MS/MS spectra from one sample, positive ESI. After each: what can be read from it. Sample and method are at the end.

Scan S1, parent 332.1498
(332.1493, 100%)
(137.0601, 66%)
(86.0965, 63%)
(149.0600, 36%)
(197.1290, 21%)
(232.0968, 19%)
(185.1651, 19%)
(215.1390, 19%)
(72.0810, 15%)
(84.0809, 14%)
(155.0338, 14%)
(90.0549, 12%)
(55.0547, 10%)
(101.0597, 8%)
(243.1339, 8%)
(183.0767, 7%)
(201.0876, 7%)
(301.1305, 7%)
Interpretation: By mass alone: 155.0338 C7H7O4+, 137.0601 C8H9O2+, 101.0597 C5H9O2+, 90.0549 C3H8NO2+, 86.0965 C5H12N+, 84.0809 C5H10N+, 72.0810 C4H10N+, 55.0547 C4H7+. Eluted at 0.6 min.

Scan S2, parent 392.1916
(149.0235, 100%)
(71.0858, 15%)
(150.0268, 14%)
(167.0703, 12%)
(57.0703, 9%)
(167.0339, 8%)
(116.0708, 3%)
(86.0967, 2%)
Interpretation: By mass alone: 71.0858 C5H11+, 57.0703 C4H9+. Eluted at 0.6 min.

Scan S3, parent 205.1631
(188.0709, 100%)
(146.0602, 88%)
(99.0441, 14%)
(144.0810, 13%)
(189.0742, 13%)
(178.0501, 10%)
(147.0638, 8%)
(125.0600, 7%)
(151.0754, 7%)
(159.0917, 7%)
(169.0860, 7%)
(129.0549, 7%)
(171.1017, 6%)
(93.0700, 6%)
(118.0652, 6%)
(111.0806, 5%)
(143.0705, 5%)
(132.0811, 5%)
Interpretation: Unassigned. Eluted at 1.2 min.

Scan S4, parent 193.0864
(193.0864, 100%) precursor
(135.0808, 87%) C9H11O+ (loss of C2H2O2)
(59.0496, 66%) C3H7O+
(166.0864, 53%)
(87.0441, 48%) C4H7O2+
(105.0700, 45%) C8H9+ (loss of C3H4O3)
(133.0652, 43%) C9H9O+ (loss of C2H4O2)
(161.0597, 40%) C10H9O2+ (loss of CH4O)
(89.0598, 27%)
(133.1015, 25%)
(136.0760, 23%)
(108.0445, 23%)
(107.0492, 19%) C7H7O+ (loss of C4H6O2)
(135.0444, 15%) C8H7O2+ (loss of C3H6O)
(91.0543, 13%) C7H7+
(93.0700, 13%) C7H9+
(107.0857, 12%) C8H11+ (loss of C3H2O3)
(163.0755, 12%) C10H11O2+ (loss of CH2O)
Interpretation: Tentative composition C11H13O3+. Eluted at 2.2 min.

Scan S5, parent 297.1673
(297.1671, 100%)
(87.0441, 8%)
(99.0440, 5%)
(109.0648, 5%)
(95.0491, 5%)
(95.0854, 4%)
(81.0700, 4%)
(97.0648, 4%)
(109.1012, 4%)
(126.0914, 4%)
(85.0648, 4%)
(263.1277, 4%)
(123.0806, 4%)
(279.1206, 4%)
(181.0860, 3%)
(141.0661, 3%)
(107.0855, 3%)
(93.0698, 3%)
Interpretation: By mass alone: 126.0914 C7H12NO+, 109.1012 C8H13+, 107.0855 C8H11+, 99.0440 C5H7O2+, 97.0648 C6H9O+, 95.0854 C7H11+, 95.0491 C6H7O+, 93.0698 C7H9+, 87.0441 C4H7O2+, 85.0648 C5H9O+, 81.0700 C6H9+. Eluted at 2.5 min.

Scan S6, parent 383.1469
(383.1465, 100%) precursor
(109.0650, 24%) C7H9O+
(99.0441, 24%) C5H7O2+
(107.0856, 19%) C8H11+
(95.0856, 18%) C7H11+
(111.0807, 17%) C7H11O+
(125.0964, 17%) C8H13O+
(267.1205, 15%) C12H20NaO5+
(97.0649, 15%) C6H9O+
(123.0807, 15%) C8H11O+
(93.0698, 14%) C7H9+
(101.0599, 14%) C5H9O2+
(147.0807, 14%) C10H11O+
(135.0809, 14%) C9H11O+
(74.0967, 13%)
(95.0492, 13%) C6H7O+
(149.0964, 13%) C10H13O+
(121.1016, 13%) C9H13+
Interpretation: Tentative composition C20H24NaO6+. Eluted at 3.3 min.
Chance of each structure for C20H24O6 [M+Na]+: Triptolide, CC(C)C12OC1C1OC13C1(C)CCC4=C(COC4=O)C1CC1OC13C2O: 0.22; other: 0.78

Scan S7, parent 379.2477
(125.0962, 100%) C8H13O+
(95.0855, 67%) C7H11+
(107.0856, 62%) C8H11+
(379.2445, 61%) precursor
(109.0650, 56%) C7H9O+
(135.0808, 48%) C9H11O+
(111.0804, 47%) C7H11O+
(99.0441, 46%) C5H7O2+
(81.0700, 40%) C6H9+
(121.1013, 39%) C9H13+
(93.0699, 38%) C7H9+
(133.1015, 36%) C10H13+
(149.0961, 36%) C10H13O+
(159.1169, 35%) C12H15+
(123.0806, 35%) C8H11O+
(155.1066, 34%) C9H15O2+
(137.0964, 34%) C9H13O+
(127.1120, 33%) C8H15O+
Interpretation: Likely formula C22H34O5 ([M+H]+, ion C22H35O5+). Eluted at 3.7 min.

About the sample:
Source: Homo sapiens
Instrument: Q Exactive
Study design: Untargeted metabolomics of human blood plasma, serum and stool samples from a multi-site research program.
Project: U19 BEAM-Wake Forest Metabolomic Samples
Keywords: Serum, Plasma, Fecal
Repository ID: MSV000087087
